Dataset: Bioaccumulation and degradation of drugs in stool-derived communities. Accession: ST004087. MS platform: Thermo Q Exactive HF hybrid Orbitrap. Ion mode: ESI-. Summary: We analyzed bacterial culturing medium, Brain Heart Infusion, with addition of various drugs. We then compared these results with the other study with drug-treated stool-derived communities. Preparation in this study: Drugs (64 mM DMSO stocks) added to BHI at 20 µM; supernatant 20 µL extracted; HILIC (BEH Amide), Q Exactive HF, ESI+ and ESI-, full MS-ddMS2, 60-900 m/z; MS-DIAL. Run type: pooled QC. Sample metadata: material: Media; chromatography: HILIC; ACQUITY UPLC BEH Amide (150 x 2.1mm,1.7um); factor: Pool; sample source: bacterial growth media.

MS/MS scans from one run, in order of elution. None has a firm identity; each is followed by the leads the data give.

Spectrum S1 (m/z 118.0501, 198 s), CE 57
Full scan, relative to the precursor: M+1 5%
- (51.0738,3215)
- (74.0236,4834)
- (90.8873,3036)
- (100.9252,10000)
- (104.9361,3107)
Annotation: Tentative composition C4H8NO3-.

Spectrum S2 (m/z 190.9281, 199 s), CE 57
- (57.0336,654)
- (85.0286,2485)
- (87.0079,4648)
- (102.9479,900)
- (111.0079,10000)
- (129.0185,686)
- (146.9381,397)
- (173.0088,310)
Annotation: Reads as inorganic or metal-containing ion. This scan alone may not settle the call. Estimated probability 0.78. The spectrum may be mixed.

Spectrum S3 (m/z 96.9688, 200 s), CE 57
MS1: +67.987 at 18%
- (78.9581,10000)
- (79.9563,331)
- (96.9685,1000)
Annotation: Tentative composition CH2ClO3-. This scan alone may not settle the call. Estimated probability 0.79.
Annotated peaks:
78.9581 CClO2- (H2O lost)
96.9685 CH2ClO3- precursor

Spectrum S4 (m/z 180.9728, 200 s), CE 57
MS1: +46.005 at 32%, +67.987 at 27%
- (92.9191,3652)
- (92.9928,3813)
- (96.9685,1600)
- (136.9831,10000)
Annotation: Likely Trifluoroacetic acid, O=C(O)C(F)(F)F (C2HF3O2, [M-H+HCOONa]-). Class: Carboxylic acids and derivatives. This ion alone may not settle the call. Estimated probability 0.72.
Annotated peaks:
136.9831 C2HF3NaO2- (CO2 lost)

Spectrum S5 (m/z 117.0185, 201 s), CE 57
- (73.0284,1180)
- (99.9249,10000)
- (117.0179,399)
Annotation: Composition C4H5O4-; not identified further. The spectrum may be mixed.

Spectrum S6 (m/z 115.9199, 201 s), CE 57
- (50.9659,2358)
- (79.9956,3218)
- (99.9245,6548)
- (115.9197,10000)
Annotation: Reads as inorganic or metal-containing ion. This scan alone may not settle the call. Estimated probability 0.78. The spectrum may be mixed.

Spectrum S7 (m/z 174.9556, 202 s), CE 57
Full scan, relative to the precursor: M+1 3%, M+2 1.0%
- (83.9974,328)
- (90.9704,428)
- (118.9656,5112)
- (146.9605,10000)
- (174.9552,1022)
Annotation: Likely calcium adduct ion: CaC3H3O6-. Estimated probability 0.89.

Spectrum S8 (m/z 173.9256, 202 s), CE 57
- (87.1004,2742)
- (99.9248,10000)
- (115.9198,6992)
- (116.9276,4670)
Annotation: Reads as metal adduct ion. Estimated probability 0.86.

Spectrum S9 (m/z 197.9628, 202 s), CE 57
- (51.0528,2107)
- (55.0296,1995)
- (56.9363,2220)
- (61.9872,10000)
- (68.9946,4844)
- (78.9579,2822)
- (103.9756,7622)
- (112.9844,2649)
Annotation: Likely salt cluster ion: C2NO5F3Na-. Estimated probability 0.97.

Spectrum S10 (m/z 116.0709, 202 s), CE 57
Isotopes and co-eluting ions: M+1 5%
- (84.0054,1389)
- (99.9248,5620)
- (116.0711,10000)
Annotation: Composition C5H10NO2-; not identified further. This scan alone may not settle the call.

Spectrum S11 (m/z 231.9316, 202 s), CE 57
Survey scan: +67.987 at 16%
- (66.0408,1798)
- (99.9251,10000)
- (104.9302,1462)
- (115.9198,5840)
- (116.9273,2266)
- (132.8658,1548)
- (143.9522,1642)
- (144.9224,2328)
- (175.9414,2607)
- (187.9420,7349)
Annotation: Reads as inorganic or metal-containing ion. Estimated probability 0.80.

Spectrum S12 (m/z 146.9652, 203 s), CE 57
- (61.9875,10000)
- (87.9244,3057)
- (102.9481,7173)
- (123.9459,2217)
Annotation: Reads as inorganic or metal-containing ion. Estimated probability 0.80. The spectrum may be mixed.

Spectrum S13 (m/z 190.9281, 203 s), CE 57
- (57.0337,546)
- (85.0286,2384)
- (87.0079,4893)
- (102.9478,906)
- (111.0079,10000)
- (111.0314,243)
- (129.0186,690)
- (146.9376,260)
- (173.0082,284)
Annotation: Reads as inorganic or metal-containing ion. This scan alone may not settle the call. Estimated probability 0.78. The spectrum may be mixed.

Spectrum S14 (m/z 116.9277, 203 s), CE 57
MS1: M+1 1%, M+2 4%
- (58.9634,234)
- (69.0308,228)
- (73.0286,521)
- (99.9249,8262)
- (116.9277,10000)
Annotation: Reads as inorganic or metal-containing ion. Estimated probability 0.65.

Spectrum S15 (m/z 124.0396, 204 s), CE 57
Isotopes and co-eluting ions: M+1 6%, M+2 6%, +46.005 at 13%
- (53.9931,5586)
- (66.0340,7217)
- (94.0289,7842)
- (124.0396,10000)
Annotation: Tentative composition C6H6NO2-. Estimated probability 0.52.
Candidates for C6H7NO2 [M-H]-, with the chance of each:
5-(hydroxymethyl)-1H-pyrrole-2-carbaldehyde, O=Cc1ccc(CO)[nH]1, p=0.26
something else, p=0.74
Annotated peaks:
66.0340 C4H4N- (C2H2O2 lost)
94.0289 C5H4NO- (CH2O lost)
124.0396 C6H6NO2- precursor

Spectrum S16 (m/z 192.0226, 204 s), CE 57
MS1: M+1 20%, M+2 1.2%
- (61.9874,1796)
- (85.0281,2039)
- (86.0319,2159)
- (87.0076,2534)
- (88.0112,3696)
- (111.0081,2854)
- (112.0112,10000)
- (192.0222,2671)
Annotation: Composition C6H7O7-; not identified further. What was isolated is the M+1 isotope of that ion.

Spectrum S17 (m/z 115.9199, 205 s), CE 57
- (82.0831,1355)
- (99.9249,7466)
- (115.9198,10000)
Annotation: Reads as inorganic or metal-containing ion. This scan alone may not settle the call. Estimated probability 0.78. The spectrum may be mixed.

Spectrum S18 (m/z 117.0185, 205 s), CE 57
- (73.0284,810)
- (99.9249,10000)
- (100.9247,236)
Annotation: Composition C4H5O4-; not identified further. The spectrum may be mixed.

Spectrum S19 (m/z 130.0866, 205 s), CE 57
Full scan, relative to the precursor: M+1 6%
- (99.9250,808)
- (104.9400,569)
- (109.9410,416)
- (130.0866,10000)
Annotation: Tentative composition C6H12NO2-.

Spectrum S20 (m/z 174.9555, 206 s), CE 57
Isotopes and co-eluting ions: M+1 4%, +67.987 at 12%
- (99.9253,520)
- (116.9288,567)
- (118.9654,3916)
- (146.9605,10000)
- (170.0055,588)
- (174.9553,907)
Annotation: Likely calcium adduct ion: CaC3H3O6-. Estimated probability 0.89.

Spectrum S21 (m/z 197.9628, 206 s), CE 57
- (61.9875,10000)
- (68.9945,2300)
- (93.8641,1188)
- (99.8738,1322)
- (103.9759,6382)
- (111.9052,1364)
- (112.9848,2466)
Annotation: Likely salt cluster ion: C2NO5F3Na-. Estimated probability 0.97.

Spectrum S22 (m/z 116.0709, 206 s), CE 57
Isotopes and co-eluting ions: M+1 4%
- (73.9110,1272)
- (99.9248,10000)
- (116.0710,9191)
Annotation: Tentative composition C5H10NO2-. This scan alone may not settle the call.

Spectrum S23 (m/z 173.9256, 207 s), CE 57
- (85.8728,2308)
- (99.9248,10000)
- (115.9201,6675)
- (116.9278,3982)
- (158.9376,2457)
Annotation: Reads as metal adduct ion. Estimated probability 0.86.

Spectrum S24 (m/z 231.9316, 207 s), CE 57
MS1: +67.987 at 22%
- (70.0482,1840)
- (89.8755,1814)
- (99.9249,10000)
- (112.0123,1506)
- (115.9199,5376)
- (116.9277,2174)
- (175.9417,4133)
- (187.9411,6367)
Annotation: Reads as inorganic or metal-containing ion. Estimated probability 0.80.

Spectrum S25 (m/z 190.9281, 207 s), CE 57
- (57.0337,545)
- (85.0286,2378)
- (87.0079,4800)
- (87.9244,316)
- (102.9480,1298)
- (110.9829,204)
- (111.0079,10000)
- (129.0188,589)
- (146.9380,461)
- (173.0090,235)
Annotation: Reads as inorganic or metal-containing ion. This scan alone may not settle the call. Estimated probability 0.78. The spectrum may be mixed.

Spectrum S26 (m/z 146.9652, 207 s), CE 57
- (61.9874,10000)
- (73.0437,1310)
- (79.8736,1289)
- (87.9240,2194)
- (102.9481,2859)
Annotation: Reads as inorganic or metal-containing ion. Estimated probability 0.65. The spectrum may be mixed.

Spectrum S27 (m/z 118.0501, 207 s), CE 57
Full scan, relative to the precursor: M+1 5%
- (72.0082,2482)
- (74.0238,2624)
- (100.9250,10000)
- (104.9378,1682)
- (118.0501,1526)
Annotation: Composition C4H8NO3-; not identified further.

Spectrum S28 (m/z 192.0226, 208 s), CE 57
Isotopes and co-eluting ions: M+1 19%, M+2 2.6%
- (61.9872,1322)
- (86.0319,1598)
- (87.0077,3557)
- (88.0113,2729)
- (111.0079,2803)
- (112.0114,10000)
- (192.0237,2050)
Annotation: Composition C6H7O7-; not identified further. What was isolated is the M+1 isotope of that ion.

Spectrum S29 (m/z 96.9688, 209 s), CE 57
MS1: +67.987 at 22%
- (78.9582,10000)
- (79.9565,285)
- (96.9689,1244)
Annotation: Tentative composition CH2ClO3-. This scan alone may not settle the call. Estimated probability 0.79.
Annotated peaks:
78.9582 CClO2- (H2O lost)
96.9689 CH2ClO3- precursor
